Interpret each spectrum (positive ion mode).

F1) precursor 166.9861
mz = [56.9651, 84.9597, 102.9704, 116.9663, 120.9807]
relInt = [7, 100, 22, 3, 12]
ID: Reads as inorganic or metal-containing ion. Estimated probability 0.80. The spectrum may be mixed. Retention 332 s. CE 40.

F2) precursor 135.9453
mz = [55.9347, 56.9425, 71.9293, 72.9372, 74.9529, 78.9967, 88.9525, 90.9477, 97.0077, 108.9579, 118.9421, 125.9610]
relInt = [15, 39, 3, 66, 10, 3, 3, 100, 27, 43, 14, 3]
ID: Reads as inorganic or metal-containing ion. Estimated probability 0.80. Retention 334 s. CE 40.

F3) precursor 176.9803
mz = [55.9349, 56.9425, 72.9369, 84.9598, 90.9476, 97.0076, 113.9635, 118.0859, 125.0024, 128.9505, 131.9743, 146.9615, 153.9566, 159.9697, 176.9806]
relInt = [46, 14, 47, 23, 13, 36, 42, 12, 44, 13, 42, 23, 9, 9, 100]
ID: Reads as inorganic or metal-containing ion. Estimated probability 0.80. The spectrum may be mixed. Retention 332 s. CE 40.

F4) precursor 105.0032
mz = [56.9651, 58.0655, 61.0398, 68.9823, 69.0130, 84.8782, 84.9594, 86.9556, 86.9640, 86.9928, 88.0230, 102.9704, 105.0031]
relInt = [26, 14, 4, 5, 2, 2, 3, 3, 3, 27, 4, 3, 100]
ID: Losses from the precursor: H2O to 86.9928, 2 H2O to 68.9823. Retention 332 s. CE 40.

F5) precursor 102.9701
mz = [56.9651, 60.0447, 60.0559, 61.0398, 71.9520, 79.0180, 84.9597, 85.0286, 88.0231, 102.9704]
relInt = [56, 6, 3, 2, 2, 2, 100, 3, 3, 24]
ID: Losses from the precursor: H2O to 84.9597, CH2O2 to 56.9651. Retention 330 s. CE 40.

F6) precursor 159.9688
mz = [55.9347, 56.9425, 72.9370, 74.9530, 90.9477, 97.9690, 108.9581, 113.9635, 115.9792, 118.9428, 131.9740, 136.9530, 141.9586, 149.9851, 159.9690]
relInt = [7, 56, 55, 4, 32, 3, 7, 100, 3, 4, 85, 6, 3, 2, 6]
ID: Reads as inorganic or metal-containing ion. Estimated probability 0.80. Retention 330 s. CE 40.

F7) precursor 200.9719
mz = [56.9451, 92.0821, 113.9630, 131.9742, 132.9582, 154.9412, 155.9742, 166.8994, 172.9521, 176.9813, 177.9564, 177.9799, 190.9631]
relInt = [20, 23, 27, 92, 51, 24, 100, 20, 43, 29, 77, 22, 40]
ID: Reads as inorganic or metal-containing ion. Estimated probability 0.80. Retention 335 s. CE 40.

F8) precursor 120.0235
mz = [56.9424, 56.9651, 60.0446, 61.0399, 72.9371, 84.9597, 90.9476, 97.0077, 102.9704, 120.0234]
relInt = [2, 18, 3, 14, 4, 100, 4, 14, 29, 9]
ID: Reads as inorganic or metal-containing ion. Estimated probability 0.80. Retention 331 s. CE 40.

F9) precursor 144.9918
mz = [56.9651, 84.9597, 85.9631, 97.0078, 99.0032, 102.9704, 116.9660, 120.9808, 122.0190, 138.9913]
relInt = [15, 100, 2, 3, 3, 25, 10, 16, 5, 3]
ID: Reads as inorganic or metal-containing ion. Estimated probability 0.80. The spectrum may be mixed. Retention 331 s. CE 40.

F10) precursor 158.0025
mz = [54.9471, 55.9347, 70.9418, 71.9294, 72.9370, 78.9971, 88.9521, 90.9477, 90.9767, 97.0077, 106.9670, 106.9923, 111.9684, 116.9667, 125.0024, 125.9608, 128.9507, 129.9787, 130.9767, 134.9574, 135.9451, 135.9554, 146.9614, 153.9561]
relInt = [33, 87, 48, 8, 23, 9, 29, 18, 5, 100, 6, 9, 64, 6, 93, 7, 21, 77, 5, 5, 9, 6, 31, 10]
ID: Reads as inorganic or metal-containing ion. Estimated probability 0.80. Retention 331 s. CE 40.

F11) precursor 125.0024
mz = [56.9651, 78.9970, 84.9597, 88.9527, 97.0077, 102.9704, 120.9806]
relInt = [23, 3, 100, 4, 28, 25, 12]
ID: Reads as inorganic or metal-containing ion. Estimated probability 0.80. Retention 333 s. CE 40.

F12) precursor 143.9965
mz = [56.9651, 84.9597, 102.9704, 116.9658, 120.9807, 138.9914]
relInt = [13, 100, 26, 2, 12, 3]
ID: Reads as inorganic or metal-containing ion. Estimated probability 0.80. Retention 331 s. CE 40.

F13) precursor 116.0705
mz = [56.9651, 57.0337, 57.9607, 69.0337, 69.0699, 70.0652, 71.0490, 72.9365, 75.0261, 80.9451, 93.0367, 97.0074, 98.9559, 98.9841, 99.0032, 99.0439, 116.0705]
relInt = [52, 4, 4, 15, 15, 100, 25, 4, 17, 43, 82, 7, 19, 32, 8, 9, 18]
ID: Ion formula probably C5H10NO2+. Some main peaks are unassigned, so the spectrum may be mixed. The spectrum may be mixed. Retention 333 s. CE 40.

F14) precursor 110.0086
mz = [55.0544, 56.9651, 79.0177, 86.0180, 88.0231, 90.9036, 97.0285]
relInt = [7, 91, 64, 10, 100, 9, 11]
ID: No annotation. Retention 334 s. CE 40.

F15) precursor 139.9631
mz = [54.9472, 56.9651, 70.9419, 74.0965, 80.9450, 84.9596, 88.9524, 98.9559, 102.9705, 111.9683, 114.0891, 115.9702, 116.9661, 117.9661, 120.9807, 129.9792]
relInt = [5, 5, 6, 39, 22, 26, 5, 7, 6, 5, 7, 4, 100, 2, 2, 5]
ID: Reads as inorganic or metal-containing ion. Estimated probability 0.80. The spectrum may be mixed. Retention 331 s. CE 40.

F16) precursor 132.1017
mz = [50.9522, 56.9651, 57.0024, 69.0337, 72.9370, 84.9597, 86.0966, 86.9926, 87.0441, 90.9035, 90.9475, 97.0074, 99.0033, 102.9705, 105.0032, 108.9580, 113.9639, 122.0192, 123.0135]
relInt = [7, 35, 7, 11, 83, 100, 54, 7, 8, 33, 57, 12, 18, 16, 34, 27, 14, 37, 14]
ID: C6H14NO2+; most likely C6H13NO2 as [M+H]+. No structure assigned. Some main peaks are unassigned, so the spectrum may be mixed. The spectrum may be mixed. Retention 332 s. CE 40.

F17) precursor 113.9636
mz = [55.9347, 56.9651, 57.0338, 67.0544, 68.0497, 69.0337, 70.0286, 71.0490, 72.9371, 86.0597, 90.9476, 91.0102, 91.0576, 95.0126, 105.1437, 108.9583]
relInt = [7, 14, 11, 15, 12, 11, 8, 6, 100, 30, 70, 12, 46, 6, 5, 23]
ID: No confident match or formula. Retention 331 s. CE 40.

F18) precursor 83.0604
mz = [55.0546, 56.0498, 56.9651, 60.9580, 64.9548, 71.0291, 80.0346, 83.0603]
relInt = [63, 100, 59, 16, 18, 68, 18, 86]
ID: C4H7N2+; most likely C4H6N2 as [M+H]+. No structure assigned. The spectrum may be mixed. Retention 333 s. CE 40.

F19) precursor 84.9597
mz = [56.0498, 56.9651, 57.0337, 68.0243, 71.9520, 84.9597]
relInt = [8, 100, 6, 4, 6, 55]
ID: Reads as inorganic or metal-containing ion. Estimated probability 0.80. Retention 333 s. CE 40.

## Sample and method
Organism or sample type: Canis lupus familiaris
Mass spectrometer: Thermo Q Exactive Orbitrap
Material: serum
This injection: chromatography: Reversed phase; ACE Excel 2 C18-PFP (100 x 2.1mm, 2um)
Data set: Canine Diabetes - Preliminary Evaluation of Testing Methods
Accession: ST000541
